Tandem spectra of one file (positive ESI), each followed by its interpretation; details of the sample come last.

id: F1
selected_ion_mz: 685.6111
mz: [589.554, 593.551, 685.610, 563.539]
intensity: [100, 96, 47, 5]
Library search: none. Candidate ion formulas, none certain: C40H81N2O6+ 0.43; C45H81O4+ 0.14. Elutes at 653 s.

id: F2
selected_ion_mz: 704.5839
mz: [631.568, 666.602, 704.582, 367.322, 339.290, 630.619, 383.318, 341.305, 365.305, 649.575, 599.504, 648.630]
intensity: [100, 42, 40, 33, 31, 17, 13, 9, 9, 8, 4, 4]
label: ["C41H75O4+ (loss of C2H3NO2)", null, "precursor", "C23H43O3+", "C21H39O3+", null, "C23H43O4+", "C21H41O3+", "C23H41O3+", "C41H77O5+ (loss of C2HNO)", null, null]
Best ion formula, uncertain: C43H78NO6+. This scan alone may not settle the call. (p = 0.59). Elutes at 508 s.

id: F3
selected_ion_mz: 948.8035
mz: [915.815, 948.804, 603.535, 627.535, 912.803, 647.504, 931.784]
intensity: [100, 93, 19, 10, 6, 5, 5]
Composition C61H106NO6+; not identified further. Elutes at 621 s.

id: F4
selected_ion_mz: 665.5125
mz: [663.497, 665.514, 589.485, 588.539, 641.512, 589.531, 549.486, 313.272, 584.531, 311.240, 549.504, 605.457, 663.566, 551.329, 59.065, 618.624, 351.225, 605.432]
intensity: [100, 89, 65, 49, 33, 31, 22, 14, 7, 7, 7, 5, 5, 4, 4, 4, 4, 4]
Best ion formula, uncertain: C41H70NaO5+. This ion alone may not settle the call. Elutes at 448 s.

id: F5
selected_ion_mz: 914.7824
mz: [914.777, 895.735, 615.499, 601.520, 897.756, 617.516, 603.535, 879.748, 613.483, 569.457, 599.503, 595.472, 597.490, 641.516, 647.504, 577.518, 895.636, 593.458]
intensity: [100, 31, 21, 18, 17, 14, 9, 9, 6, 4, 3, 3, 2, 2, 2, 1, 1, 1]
label: ["precursor", null, "C39H67O5+", "C39H69O4+", "C57H101O7+ (loss of NH3)", "C39H69O5+", "C39H71O4+", "C57H99O6+ (loss of H2O + NH3)", "C39H65O5+", "C37H61O4+", "C39H67O4+", null, "C39H65O4+", "C41H69O5+", null, null, null, null]
Composition C57H104NO7+; not identified further. (p = 0.91). Elutes at 571 s.

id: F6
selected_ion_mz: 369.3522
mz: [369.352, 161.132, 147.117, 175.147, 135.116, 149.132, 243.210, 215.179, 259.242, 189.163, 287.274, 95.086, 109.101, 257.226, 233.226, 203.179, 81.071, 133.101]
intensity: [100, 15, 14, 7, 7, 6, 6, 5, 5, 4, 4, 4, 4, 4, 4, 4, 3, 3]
label: ["precursor", "C12H17+", "C11H15+", null, "C10H15+", "C11H17+", "C18H27+", "C16H23+", "C19H31+", null, "C21H35+ (loss of C6H10)", "C7H11+", "C8H13+", "C19H29+", "C17H29+", "C15H23+", "C6H9+", "C10H13+"]
Tentatively Cholesterol, CC(C)CCCC(C)C1CCC2C3CC=C4CC(O)CCC4(C)C3CCC12C or a related isomer (C27H46O, [M+H-H2O]+). Likely class: Steroids and steroid derivatives. (p = 0.61). Elutes at 640 s.
Chance of each structure for C27H46O [M+H-H2O]+: Cholesterol, CC(C)CCCC(C)C1CCC2C3CC=C4CC(O)CCC4(C)C3CCC12C (0.41); none of these (0.59)

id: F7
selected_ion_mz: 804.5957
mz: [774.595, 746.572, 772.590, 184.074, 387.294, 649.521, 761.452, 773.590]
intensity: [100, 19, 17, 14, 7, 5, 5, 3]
Best ion formula, uncertain: C47H83NO7P+. This scan alone may not settle the call. Elutes at 388 s.

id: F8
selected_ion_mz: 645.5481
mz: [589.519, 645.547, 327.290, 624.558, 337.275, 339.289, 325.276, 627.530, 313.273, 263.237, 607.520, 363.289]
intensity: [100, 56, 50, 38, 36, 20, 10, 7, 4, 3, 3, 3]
label: ["C38H69O4+ (loss of C3H4O)", "precursor", "C20H39O3+", null, "C21H37O3+", "C21H39O3+", "C20H37O3+", null, null, null, null, null]
Best ion formula, uncertain: C41H73O5+. Elutes at 469 s.

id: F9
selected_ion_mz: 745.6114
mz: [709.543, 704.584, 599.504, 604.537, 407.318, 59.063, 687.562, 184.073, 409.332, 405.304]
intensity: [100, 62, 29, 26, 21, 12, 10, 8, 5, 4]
label: [null, "C43H78NO6+ (loss of C2H3N)", "C39H67O4+", null, "C25H43O4+", null, null, null, "C25H45O4+", null]
Composition C45H81N2O6+; not identified further. This ion alone may not settle the call. (p = 0.92). Elutes at 496 s.

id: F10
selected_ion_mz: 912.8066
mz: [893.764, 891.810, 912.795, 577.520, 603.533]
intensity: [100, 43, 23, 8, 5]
Composition C58H106NO6+; not identified further. This scan alone may not settle the call. Much of the strong signal is not assigned to this ion. Elutes at 631 s.

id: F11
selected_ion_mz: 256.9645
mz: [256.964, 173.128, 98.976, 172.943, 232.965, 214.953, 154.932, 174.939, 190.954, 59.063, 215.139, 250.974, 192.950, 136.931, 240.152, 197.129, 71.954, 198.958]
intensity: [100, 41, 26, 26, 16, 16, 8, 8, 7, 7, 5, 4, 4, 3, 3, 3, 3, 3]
Likely inorganic or metal-containing ion. (p = 0.80). Elutes at 799 s.

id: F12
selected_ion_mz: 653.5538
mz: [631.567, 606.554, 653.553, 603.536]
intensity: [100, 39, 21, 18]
Likely inorganic or metal-containing ion. (p = 0.65). Elutes at 650 s.

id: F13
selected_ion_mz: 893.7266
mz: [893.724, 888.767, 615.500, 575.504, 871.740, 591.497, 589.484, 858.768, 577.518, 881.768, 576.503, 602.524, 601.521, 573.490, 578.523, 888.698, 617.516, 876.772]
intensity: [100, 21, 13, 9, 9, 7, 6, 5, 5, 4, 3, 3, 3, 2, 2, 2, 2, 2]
label: ["precursor", null, null, null, null, null, null, null, null, null, null, null, null, "C37H65O4+", null, null, "C39H69O5+", null]
Composition C55H98NaO7+; not identified further. This ion alone may not settle the call. (p = 0.95). Elutes at 560 s.

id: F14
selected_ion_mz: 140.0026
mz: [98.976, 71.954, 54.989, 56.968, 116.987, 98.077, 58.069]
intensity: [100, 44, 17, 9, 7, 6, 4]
Likely inorganic or metal-containing ion. (p = 0.80). Elutes at 779 s.

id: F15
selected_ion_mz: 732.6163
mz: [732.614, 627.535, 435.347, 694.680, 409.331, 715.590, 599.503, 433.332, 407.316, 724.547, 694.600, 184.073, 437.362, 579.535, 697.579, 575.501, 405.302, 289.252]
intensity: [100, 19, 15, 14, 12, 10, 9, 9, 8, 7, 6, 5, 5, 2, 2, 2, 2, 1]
label: ["precursor", "C41H71O4+", "C27H47O4+", null, "C25H45O4+", "C45H79O6+ (loss of NH3)", "C39H67O4+", "C27H45O4+", "C25H43O4+", null, "C42H80NO6+ (loss of C3H2)", null, "C27H49O4+", "C37H71O4+", "C45H77O5+ (loss of H2O + NH3)", null, "C25H41O4+", "C20H33O+"]
Best ion formula, uncertain: C45H82NO6+. This scan alone may not settle the call. (p = 0.71). Elutes at 520 s.

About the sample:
Organism or sample type: Rattus norvegicus
Preparation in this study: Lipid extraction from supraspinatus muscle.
This injection: time: 30 days after surgery; material: supraspinatus muscle; setting: right shoulder; health: rotator cuff tear
Project: Metabolomics Workbench ST000666 - GNPS - Rat Rotator Cuff Lipidomics
Repository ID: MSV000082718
